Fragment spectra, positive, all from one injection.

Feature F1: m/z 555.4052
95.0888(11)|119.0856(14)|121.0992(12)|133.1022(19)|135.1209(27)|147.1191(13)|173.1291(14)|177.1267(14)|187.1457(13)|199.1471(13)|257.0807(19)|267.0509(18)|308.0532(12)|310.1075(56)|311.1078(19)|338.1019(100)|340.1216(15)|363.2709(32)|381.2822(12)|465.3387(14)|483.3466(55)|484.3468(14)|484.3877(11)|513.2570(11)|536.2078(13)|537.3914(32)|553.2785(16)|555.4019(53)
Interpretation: Fragment formulas: 483.3466 C31H47O4+, 133.1022 C10H13+. Best ion formula, uncertain: C35H55O5+. Elutes at 560 s.

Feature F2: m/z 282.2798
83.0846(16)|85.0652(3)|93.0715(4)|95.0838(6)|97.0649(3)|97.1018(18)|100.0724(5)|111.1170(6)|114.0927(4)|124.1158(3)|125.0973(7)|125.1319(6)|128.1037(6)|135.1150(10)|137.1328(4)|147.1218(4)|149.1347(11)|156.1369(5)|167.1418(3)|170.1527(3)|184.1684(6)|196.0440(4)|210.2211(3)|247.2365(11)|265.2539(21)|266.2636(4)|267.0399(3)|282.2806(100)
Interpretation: Mass differences fit NH3 to 265.2539. Peaks explained: 265.2539 C18H33O+, 137.1328 C10H17+, 125.1319 C9H17+, 111.1170 C8H15+, 97.1018 C7H13+, 83.0846 C6H11+. Probably FA 18:1 amide, C18H35NO, as [M+H]+. Elutes at 561 s.

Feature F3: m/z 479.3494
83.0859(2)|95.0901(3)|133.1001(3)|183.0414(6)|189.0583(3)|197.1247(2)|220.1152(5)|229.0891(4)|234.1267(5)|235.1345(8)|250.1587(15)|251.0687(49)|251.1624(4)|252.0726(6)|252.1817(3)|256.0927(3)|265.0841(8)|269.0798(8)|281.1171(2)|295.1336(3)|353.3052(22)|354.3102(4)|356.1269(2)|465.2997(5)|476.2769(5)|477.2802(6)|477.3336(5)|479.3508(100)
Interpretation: Best ion formula, uncertain: C30H48NaO3+. This scan alone may not settle the call. Elutes at 564 s.

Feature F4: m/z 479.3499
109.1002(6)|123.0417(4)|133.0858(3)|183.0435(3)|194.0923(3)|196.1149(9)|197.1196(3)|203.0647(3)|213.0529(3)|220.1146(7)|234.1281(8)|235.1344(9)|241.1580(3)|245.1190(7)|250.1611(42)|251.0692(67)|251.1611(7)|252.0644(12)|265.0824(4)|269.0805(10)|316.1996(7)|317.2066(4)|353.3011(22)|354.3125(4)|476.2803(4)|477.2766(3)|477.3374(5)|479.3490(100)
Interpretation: Best ion formula, uncertain: C30H48NaO3+. This scan alone may not settle the call. Elutes at 565 s.

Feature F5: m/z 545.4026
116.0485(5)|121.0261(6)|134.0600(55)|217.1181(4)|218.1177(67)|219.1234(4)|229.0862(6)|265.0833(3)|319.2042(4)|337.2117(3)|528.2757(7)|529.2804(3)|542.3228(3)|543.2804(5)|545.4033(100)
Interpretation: Best ion formula, uncertain: C28H58NaO8+. This ion alone may not settle the call. Some main peaks are unassigned, so the spectrum may be mixed. Elutes at 566 s.

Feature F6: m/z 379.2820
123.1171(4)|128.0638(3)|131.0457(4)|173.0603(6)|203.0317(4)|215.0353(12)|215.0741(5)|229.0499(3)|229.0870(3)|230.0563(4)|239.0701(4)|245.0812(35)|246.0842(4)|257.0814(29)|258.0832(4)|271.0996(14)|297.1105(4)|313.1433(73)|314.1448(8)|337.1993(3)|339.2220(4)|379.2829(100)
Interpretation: The ion is C21H40NaO4+. This ion alone may not settle the call. Some main peaks are unassigned, so the spectrum may be mixed. Elutes at 568 s.

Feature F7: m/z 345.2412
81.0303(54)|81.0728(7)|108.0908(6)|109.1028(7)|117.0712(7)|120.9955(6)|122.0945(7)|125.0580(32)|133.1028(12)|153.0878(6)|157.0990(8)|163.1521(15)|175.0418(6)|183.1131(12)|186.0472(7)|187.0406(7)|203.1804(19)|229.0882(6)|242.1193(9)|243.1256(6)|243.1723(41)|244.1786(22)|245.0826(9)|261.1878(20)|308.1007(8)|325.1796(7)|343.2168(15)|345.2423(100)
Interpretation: Best ion formula, uncertain: C20H34NaO3+. This scan alone may not settle the call. Elutes at 569 s.

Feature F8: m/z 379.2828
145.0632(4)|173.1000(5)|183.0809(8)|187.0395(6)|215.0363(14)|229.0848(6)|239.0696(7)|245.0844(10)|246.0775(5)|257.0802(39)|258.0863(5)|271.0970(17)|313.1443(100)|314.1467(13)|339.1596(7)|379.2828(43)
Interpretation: Best ion formula, uncertain: C23H39O4+. This scan alone may not settle the call. Some main peaks are unassigned, so the spectrum may be mixed. Elutes at 570 s.

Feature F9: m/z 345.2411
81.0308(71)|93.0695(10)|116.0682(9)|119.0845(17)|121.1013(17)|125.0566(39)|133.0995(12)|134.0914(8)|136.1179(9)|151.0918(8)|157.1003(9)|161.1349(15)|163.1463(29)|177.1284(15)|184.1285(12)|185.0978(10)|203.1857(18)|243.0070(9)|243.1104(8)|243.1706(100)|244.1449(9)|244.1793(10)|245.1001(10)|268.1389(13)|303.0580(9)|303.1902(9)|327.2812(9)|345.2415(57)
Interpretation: Best ion formula, uncertain: C20H34NaO3+. This scan alone may not settle the call. Confidence 0.82. Elutes at 571 s.

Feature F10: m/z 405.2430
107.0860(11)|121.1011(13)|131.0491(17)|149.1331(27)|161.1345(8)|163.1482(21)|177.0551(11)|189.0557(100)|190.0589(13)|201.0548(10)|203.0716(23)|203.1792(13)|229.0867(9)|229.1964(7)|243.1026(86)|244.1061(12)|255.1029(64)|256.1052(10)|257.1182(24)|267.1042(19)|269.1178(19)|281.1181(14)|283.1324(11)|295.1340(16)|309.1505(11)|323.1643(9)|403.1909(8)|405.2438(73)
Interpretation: By mass alone: 163.1482 C12H19+, 149.1331 C11H17+, 121.1011 C9H13+, 107.0860 C8H11+. Formula: undetermined. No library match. Elutes at 571 s.

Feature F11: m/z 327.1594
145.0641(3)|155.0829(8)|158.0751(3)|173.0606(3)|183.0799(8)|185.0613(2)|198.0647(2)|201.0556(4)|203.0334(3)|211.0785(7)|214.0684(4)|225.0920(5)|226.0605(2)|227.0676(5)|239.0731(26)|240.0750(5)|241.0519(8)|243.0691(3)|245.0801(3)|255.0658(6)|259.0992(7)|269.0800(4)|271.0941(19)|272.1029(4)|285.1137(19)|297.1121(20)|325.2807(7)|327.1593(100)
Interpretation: The ion is C20H23O4+. This scan alone may not settle the call. Elutes at 577 s.

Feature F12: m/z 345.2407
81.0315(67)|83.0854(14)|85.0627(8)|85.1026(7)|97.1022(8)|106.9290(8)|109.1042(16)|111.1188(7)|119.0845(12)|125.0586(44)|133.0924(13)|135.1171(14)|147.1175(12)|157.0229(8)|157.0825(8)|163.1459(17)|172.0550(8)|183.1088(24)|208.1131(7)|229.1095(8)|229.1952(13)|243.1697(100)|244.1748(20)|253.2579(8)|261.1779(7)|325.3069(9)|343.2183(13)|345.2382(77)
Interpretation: By mass alone: 147.1175 C11H15+, 135.1171 C10H15+, 83.0854 C6H11+. Formula: undetermined. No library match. Elutes at 577 s.

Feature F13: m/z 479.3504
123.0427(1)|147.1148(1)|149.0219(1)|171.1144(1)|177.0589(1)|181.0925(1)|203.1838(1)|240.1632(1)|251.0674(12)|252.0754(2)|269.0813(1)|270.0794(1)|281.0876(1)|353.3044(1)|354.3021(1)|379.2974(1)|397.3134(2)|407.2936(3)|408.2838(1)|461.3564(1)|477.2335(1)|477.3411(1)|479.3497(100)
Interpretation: Best ion formula, uncertain: C30H48NaO3+. This scan alone may not settle the call. Elutes at 578 s.

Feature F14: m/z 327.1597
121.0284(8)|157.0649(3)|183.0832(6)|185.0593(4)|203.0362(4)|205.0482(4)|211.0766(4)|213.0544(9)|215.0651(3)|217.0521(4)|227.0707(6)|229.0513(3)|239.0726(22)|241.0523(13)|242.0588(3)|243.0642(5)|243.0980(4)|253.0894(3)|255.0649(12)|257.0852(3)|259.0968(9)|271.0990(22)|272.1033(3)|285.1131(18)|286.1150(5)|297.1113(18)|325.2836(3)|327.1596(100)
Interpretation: Mass differences fit C3H6 to 285.1131, C5H8 to 259.0968. The ion is C20H23O4+. This scan alone may not settle the call. Elutes at 578 s.

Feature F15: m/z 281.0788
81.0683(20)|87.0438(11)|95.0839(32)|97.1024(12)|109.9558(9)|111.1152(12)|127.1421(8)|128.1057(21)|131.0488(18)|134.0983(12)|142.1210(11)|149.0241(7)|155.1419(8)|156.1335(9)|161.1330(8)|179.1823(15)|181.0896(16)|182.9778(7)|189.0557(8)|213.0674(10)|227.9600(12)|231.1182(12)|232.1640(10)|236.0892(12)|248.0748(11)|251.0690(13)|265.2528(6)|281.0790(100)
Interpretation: Mass differences fit CH2O to 251.0690. Fragment formulas: 251.0690 C14H12NaO3+, 189.0557 C11H9O3+, 149.0241 C8H5O3+, 131.0488 C9H7O+, 87.0438 C4H7O2+. Best ion formula, uncertain: C15H14NaO4+. Elutes at 579 s.

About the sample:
Organism or sample type: Citrus sinensis
MS platform: maXis 4G
Preparation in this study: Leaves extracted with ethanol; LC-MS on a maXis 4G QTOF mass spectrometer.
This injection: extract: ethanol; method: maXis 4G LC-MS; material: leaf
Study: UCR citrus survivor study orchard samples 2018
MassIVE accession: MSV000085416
